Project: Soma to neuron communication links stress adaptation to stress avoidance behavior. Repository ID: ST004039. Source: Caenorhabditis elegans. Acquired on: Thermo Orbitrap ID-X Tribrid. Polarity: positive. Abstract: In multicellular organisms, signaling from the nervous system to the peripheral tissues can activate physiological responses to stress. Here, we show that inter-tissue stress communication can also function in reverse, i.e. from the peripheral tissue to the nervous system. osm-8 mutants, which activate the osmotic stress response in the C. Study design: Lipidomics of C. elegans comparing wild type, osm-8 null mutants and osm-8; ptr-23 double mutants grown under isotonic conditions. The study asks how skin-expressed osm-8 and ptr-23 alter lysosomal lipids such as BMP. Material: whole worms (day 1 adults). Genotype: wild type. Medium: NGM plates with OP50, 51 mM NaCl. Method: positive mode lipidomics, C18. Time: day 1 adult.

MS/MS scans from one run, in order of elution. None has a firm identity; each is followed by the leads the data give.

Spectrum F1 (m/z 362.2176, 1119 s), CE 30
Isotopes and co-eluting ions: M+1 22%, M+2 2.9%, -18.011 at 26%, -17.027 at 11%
(88.1119,999) (C5H14N+)
(92.9284,747)
(97.0647,754) (C6H9O+)
(99.0440,845) (C5H7O2+)
(129.0591,754)
(137.0949,736) (C9H13O+)
(217.0565,706)
(333.0556,732)
Tentative composition C17H32NO7+. A better scan would help confirm this. (p = 0.88)

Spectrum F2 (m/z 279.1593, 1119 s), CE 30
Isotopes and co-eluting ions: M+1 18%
(55.1109,76)
(62.9476,71)
(87.1513,85)
(149.0231,999) (C8H5O3+)
(150.6579,80)
C16H23O4+; most likely C16H22O4 as [M+H]+. No structure assigned. Class: Benzene and substituted derivatives. A better scan would help confirm this. (p = 0.78).
Structure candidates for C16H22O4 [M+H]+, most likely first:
- 29% Dibutyl phthalate, CCCCOC(=O)c1ccccc1C(=O)OCCCC
- 13% Diisobutyl phthalate, CC(C)COC(=O)c1ccccc1C(=O)OCC(C)C
- 3% Octyl hydrogen phthalate, CCCCCCCCOC(=O)c1ccccc1C(=O)O
- 55% not listed

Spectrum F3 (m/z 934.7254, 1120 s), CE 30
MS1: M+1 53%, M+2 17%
(184.0732,999) (C5H15NO4P+)
C55H101NO8P+; most likely C55H100NO8P as [M+H]+. No structure assigned. Class: Glycerophospholipids. (p = 0.72)

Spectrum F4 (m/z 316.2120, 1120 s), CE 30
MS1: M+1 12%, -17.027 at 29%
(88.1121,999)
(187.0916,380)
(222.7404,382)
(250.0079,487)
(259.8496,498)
Tentative composition C16H30NO5+. A better scan would help confirm this. Much of the strong signal is not assigned to this ion.

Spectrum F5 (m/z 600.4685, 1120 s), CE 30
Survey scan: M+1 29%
(85.9188,233)
(88.1120,402)
(89.0594,999) (C4H9O2+)
(133.0859,884) (C6H13O3+)
(171.8309,215)
(177.1128,421)
(250.2537,591)
Tentative composition C30H66NO10+. (p = 0.61)

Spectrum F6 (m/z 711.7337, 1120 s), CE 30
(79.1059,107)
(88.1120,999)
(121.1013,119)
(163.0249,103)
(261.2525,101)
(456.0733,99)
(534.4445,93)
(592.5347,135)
Tentative formulas, best first: C45H95N2O3+ (50% of fragment height). Top candidate: [M+H]+ of C45H94N2O3. Under C45H95N2O3+: fragments: 261.2525 C14H33N2O2+, 121.1013 C9H13+, 88.1120 C5H14N+. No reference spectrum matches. The spectrum may be mixed.

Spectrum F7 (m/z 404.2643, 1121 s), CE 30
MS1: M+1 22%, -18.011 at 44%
(52.9080,151)
(67.0600,147)
(74.0964,200) (C4H12N+)
(88.1119,999) (C5H14N+)
(91.9266,135)
(102.1276,196) (C6H16N+)
(167.7994,149)
(335.0643,147)
(346.0673,148)
Tentative composition C20H38NO7+. A better scan would help confirm this. (p = 0.88)

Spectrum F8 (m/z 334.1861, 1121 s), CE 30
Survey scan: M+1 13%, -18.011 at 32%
(54.0810,742)
(69.0702,880) (C5H9+)
(74.9892,732)
(113.0596,999) (C6H9O2+)
(131.0696,800) (C6H11O3+)
(160.9253,812)
Tentative composition C15H28NO7+. A better scan would help confirm this. (p = 0.89)

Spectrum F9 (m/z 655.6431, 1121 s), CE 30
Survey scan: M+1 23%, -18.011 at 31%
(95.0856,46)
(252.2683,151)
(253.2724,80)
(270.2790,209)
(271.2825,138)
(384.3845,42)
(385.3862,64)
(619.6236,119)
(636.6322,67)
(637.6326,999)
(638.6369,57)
The ion is C41H84NO4+. The selected precursor is its M+1 isotope peak.

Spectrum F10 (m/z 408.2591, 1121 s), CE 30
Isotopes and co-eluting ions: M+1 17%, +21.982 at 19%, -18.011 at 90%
(74.0644,760)
(86.0467,766)
(88.1121,999) (C5H14N+)
(91.9939,697)
(95.0849,787) (C7H11+)
(102.1275,665) (C6H16N+)
(133.0858,741) (C6H13O3+)
(172.0384,796) (C10H6NO2+)
Tentative composition C19H38NO8+. A better scan would help confirm this. (p = 0.87)

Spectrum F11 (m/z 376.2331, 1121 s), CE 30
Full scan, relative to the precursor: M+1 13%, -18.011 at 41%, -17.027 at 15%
(65.0193,228)
(88.1118,999) (C5H14N+)
(91.0109,232)
(124.9169,210)
(139.0760,209) (C8H11O2+)
Tentative composition C18H34NO7+. A better scan would help confirm this. (p = 0.83)

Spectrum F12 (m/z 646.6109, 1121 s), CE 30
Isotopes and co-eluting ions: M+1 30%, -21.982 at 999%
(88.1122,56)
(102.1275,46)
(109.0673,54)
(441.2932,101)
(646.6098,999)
The ion is C40H81NNaO3+. This ion alone may not settle the call.

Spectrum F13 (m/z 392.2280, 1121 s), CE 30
(57.0697,118) (C4H9+)
(71.0854,155) (C5H11+)
(88.1119,149) (C5H14N+)
(149.0232,999) (C8H5O3+)
(150.0264,443)
(167.0338,161) (C8H7O4+)
(168.0370,61)
Tentative composition C18H34NO8+. This ion alone may not settle the call. (p = 0.71) The spectrum may be mixed.

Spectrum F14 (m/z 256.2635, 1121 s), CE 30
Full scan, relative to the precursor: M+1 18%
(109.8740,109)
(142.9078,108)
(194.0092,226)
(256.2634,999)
Tentative composition C16H34NO+. May be an in-source fragment.

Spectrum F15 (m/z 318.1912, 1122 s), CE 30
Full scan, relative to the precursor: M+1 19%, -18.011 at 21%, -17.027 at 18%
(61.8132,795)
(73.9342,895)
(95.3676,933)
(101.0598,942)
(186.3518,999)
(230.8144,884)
Tentative composition C15H28NO6+. A better scan would help confirm this. Much of the strong signal is not assigned to this ion.

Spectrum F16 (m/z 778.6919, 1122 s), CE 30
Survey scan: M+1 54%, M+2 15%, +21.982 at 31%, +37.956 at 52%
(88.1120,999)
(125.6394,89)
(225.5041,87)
Tentative composition C48H92NO6+. A better scan would help confirm this. (p = 0.88)

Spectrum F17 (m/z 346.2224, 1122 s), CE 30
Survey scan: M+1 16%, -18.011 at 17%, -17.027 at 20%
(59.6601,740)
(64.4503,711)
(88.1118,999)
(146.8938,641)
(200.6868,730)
Tentative composition C17H32NO6+. A better scan would help confirm this. Much of the strong signal is not assigned to this ion.

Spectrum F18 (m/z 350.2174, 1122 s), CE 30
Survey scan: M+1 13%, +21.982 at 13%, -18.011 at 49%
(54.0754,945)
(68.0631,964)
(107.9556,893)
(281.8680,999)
The ion is C16H32NO7+. A better scan would help confirm this. Much of the strong signal is not assigned to this ion.

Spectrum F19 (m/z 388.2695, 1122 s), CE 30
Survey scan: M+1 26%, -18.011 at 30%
(78.5006,126)
(88.1118,999) (C5H14N+)
(101.0589,188) (C5H9O2+)
(244.2287,118)
Tentative composition C20H38NO6+. A better scan would help confirm this. (p = 0.77)

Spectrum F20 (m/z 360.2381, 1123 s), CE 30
(63.9332,252)
(88.1120,999) (C5H14N+)
(93.9070,231)
(95.9583,260)
(154.8962,234)
Tentative composition C18H34NO6+. A better scan would help confirm this. (p = 0.87) The spectrum may be mixed.

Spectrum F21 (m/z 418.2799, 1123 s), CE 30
(59.0602,329)
(74.0962,247) (C4H12N+)
(74.9760,227)
(88.1120,999) (C5H14N+)
(102.1273,454) (C6H16N+)
(124.8640,233)
(133.9184,254)
(147.9813,223)
(228.8197,242)
(269.1468,240)
Tentative composition C21H40NO7+. A better scan would help confirm this. (p = 0.71) The spectrum may be mixed.

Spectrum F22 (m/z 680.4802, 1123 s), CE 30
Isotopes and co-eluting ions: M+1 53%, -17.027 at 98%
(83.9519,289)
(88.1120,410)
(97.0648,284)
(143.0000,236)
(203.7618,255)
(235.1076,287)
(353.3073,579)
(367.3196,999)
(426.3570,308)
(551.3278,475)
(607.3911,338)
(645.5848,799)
The ion is C42H67NO4P+. This ion alone may not settle the call.

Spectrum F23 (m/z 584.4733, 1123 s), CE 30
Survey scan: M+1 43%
(89.0593,999) (C4H9O2+)
(133.0855,886) (C6H13O3+)
(177.1135,249)
(298.2401,180)
(390.4386,179)
(458.7949,192)
Tentatively CCCCCCCCCCCCCCOCCOCCOCCOCCOCCOCCOCCOCCO or a related isomer (C30H62O9, [M+NH4]+). Class: Organooxygen compounds. (p = 0.58).
Structure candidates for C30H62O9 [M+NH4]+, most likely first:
- 58% CCCCCCCCCCCCCCOCCOCCOCCOCCOCCOCCOCCOCCO
- 42% not listed

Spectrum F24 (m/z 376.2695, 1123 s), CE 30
(74.0961,266) (C4H12N+)
(88.1119,999) (C5H14N+)
(97.0644,255) (C6H9O+)
(97.9677,228)
(112.1019,259)
(136.1366,249)
(184.0302,229)
(286.2708,253)
Tentative composition C19H38NO6+. A better scan would help confirm this. (p = 0.88) The spectrum may be mixed.

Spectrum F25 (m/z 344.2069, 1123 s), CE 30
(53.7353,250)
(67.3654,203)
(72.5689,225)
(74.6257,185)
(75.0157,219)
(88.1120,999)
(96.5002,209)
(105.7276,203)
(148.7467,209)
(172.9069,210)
Tentative composition C17H30NO6+. This ion alone may not settle the call. Much of the strong signal is not assigned to this ion. The spectrum may be mixed.

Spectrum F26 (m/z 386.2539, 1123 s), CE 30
(87.5898,176)
(88.1120,999) (C5H14N+)
(89.8258,149)
(102.1271,253) (C6H16N+)
(199.9238,168)
(364.5114,159)
Tentative composition C20H36NO6+. A better scan would help confirm this. (p = 0.83) The spectrum may be mixed.

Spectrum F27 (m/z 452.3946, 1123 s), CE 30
(88.1120,462)
(89.0596,750)
(133.0857,999)
(239.1490,715) (C10H23O6+)
(277.9191,424)
(287.9255,396)
(416.0482,458)
Tentative composition C24H54NO6+. Class: Organooxygen compounds. (p = 0.80) The spectrum may be mixed.

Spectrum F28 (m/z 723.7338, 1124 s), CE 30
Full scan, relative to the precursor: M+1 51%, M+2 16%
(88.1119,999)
Small ions: 88.1119 C5H14N+. Tentative formulas, best first: C46H95N2O3+ (58% of fragment height). Top candidate: [M+H]+ of C46H94N2O3. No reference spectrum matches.

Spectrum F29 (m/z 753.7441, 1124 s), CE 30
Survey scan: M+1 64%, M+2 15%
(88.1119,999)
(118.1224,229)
Small ions: 118.1224 C6H16NO+, 88.1119 C5H14N+. Tentative formulas, best first: C47H97N2O4+ (77% of fragment height). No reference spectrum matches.
